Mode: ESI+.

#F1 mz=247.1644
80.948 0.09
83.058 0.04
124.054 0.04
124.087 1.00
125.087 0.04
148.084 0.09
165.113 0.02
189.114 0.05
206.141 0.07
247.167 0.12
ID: Best ion formula, uncertain: C12H19N6+. This scan alone may not settle the call. Retention 6.1 min.
Annotated peaks: 124.087: C6H10N3+ (C6H9N3 lost); 189.114: C10H13N4+ (C2H6N2 lost); 206.141: C10H16N5+ (C2H3N lost); 247.167: C12H19N6+ precursor

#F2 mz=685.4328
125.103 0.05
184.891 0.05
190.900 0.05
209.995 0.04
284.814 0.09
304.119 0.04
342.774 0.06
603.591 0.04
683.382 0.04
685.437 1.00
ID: Composition C42H63NaO4P+; not identified further. This ion alone may not settle the call. Retention 6.2 min.

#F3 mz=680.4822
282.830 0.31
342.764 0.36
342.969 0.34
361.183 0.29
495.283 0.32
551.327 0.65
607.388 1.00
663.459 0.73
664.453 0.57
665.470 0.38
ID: Best ion formula, uncertain: C42H67NO4P+. Much of the strong signal is not assigned to this ion. Retention 6.2 min.

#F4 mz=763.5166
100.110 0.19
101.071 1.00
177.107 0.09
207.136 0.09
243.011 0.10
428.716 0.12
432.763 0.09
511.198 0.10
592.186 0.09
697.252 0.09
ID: By mass alone: 101.071 C4H9N2O+, 100.110 C6H14N+. Retention 6.3 min.

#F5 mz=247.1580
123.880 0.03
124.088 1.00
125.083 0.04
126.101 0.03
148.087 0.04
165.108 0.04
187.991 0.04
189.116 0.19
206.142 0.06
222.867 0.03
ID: Formula candidates: C13H19N4O+ (score 0.09, explains 66%). Retention 6.3 min.

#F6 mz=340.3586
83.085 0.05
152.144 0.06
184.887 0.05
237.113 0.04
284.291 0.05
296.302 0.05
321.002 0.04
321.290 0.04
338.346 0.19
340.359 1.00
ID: Best ion formula, uncertain: C22H46NO+. This scan alone may not settle the call. Retention 6.3 min.

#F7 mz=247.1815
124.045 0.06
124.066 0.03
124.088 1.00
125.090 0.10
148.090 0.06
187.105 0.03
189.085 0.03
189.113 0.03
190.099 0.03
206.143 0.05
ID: Formula candidates: C15H23N2O+ (score 0.35, explains 54%). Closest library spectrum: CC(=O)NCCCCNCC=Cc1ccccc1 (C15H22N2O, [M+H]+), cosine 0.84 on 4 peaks; too weak to name it. Retention 6.4 min.

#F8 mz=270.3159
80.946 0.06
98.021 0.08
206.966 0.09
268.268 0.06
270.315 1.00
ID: Best ion formula, uncertain: C18H40N+. Retention 6.6 min.

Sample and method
Source: Homo sapiens
MS platform: maXis
Preparation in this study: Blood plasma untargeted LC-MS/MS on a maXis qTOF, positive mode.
Time: 060 min after dosing
Method: LC-MS/MS positive mode maXis
Material: blood plasma
Clinical group: after antibiotics
Treatment: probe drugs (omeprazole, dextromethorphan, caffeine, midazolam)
Data set: INN - Drug Metabolism Blood
